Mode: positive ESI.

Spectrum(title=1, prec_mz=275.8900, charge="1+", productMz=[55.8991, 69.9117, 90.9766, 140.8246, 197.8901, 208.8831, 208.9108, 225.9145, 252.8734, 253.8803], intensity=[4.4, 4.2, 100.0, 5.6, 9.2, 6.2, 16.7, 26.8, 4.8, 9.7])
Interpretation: Likely inorganic or metal-containing ion. Estimated probability 0.80. Eluted at 0.2 min.

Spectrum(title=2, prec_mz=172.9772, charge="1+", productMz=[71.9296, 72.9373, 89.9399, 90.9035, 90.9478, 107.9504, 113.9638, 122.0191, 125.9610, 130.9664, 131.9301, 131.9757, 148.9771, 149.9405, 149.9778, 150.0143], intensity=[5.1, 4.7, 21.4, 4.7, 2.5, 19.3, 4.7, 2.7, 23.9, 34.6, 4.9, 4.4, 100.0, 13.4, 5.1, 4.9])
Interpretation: Likely inorganic or metal-containing ion. Estimated probability 0.80. Eluted at 1.0 min.

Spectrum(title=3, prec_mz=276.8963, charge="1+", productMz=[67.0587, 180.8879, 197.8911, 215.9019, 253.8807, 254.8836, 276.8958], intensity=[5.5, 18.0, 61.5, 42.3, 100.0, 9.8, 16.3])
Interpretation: Likely inorganic or metal-containing ion. Estimated probability 0.80. Eluted at 2.3 min.

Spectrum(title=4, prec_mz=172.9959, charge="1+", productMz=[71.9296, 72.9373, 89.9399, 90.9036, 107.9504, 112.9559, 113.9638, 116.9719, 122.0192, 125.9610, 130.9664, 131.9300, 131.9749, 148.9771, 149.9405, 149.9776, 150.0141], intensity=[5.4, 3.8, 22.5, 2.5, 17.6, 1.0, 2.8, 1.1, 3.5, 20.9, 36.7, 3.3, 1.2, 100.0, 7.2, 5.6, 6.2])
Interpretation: Likely inorganic or metal-containing ion. Estimated probability 0.80. Eluted at 3.6 min.

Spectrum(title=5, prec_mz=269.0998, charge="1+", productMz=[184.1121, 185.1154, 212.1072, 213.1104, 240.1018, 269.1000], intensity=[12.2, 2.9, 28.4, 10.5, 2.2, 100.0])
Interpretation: Tentative composition C16H14NO3+. What was isolated is the M+1 isotope of that ion. Estimated probability 0.88. Eluted at 5.4 min.

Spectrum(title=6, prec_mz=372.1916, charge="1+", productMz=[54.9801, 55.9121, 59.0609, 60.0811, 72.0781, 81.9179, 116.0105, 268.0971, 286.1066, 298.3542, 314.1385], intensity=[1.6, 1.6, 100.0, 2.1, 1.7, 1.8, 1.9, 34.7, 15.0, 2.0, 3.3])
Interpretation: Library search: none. Candidate ion formulas, none certain: C20H26N3O4+ (score 0.85, explains 79%). Top candidate: [M+H]+ of C20H25N3O4. Assuming C20H26N3O4+: assigned ions: 286.1066 C16H16NO4+, 268.0971 C16H14NO3+, 59.0609 C2H7N2+. Eluted at 5.4 min.

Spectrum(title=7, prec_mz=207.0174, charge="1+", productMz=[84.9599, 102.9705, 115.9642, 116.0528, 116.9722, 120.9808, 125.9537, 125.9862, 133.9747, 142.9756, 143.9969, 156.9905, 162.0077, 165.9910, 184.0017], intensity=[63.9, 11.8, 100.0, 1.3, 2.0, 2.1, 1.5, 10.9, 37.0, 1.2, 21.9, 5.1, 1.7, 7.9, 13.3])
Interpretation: Likely inorganic or metal-containing ion. Estimated probability 0.80. Eluted at 5.9 min.

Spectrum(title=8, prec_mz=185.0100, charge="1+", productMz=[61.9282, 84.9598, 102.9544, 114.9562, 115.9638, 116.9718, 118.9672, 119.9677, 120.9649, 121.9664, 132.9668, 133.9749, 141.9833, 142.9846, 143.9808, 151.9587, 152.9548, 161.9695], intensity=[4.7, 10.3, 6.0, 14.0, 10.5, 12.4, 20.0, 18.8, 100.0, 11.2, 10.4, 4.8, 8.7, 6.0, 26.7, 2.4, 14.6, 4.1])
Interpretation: Likely inorganic or metal-containing ion. Estimated probability 0.80. Eluted at 6.4 min.

Spectrum(title=9, prec_mz=193.0132, charge="1+", productMz=[71.0434, 165.0185, 193.0130], intensity=[5.6, 23.9, 100.0], ann=["", "C8H5O4+ (CO lost)", "precursor"])
Interpretation: C9H5O5+; most likely C9H4O5 as [M+H]+. No structure assigned. A better scan would help confirm this. Estimated probability 0.80. Eluted at 10.2 min.
Structure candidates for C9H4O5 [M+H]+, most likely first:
- 0.27 Trimellitic anhydride, O=C(O)c1ccc2c(c1)C(=O)OC2=O
- 0.09 2-hydroxy-5,6-dioxo-1-benzofuran-3-carbaldehyde, O=Cc1c(O)oc2c1=CC(=O)C(=O)C=2
- 0.05 3H-furo[3,4-f][1,2]benzodioxole-5,7-dione, O=C1OC(=O)c2cc3c(cc21)COO3
- 0.59 something else

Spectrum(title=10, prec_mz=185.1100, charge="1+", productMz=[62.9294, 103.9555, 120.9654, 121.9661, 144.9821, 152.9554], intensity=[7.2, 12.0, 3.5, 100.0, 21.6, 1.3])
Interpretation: Likely inorganic or metal-containing ion. Estimated probability 0.80. Eluted at 10.2 min.

Spectrum(title=11, prec_mz=475.4156, charge="1+", productMz=[57.0705, 107.0492, 109.0837, 114.9404, 131.1371, 149.0599, 163.1121, 186.7748, 205.1229], intensity=[6.6, 100.0, 5.8, 5.9, 7.9, 55.6, 10.0, 7.4, 6.8], ann=["C4H9+", "C7H7O+", "", "", "", "C9H9O2+", "C11H15O+", "", "C13H17O2+"])
Interpretation: Tentatively octadecyl 3-(3-tert-butyl-4-hydroxyphenyl)propanoate, CCCCCCCCCCCCCCCCCCOC(=O)CCc1ccc(O)c(C(C)(C)C)c1 or a related isomer (C31H54O3, [M+H]+). Estimated probability 0.70. Eluted at 11.0 min.
Structure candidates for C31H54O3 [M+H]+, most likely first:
- 0.70 octadecyl 3-(3-tert-butyl-4-hydroxyphenyl)propanoate, CCCCCCCCCCCCCCCCCCOC(=O)CCc1ccc(O)c(C(C)(C)C)c1
- 0.04 tetradecyl 3-(3,5-ditert-butyl-4-hydroxyphenyl)propanoate, CCCCCCCCCCCCCCOC(=O)CCc1cc(C(C)(C)C)c(O)c(C(C)(C)C)c1
- 0.26 something else

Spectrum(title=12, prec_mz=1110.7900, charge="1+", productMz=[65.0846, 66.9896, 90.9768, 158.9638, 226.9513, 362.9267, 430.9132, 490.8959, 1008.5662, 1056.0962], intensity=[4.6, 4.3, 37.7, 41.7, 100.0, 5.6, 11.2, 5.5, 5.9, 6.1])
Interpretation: Probably not a sample metabolite as such: salt cluster ion, C16H12O28F6Na15+. Estimated probability 0.89. Eluted at 11.8 min.

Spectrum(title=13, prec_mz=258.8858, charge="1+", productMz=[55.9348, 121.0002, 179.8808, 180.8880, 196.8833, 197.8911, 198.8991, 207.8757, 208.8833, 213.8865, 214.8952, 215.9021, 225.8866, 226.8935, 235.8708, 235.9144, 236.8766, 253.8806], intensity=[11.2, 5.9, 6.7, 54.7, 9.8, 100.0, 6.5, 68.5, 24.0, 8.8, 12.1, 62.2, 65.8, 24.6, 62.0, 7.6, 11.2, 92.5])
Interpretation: Likely inorganic or metal-containing ion. Estimated probability 0.80. Eluted at 12.0 min.

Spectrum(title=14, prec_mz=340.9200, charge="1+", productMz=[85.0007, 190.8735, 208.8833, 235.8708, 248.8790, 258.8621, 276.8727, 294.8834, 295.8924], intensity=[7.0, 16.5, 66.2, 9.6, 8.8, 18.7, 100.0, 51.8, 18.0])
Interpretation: Likely inorganic or metal-containing ion. Estimated probability 0.80. Eluted at 12.0 min.

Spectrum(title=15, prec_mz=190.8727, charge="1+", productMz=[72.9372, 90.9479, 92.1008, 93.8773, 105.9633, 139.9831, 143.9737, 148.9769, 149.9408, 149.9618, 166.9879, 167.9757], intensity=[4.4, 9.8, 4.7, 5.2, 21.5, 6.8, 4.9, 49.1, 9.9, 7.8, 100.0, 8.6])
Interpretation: Likely inorganic or metal-containing ion. Estimated probability 0.80. Eluted at 12.4 min.

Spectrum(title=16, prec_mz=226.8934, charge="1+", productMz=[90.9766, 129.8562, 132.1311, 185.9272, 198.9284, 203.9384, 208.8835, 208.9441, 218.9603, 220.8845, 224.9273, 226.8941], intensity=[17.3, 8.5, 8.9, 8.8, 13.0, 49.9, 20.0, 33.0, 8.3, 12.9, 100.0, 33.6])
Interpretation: Likely inorganic or metal-containing ion. Estimated probability 0.80. Eluted at 12.4 min.

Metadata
Instrument: Q Exactive
Preparation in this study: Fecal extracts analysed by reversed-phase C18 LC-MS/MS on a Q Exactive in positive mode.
Sample: run type: standard
Project: ONR Primary - Rat - fecal
Repository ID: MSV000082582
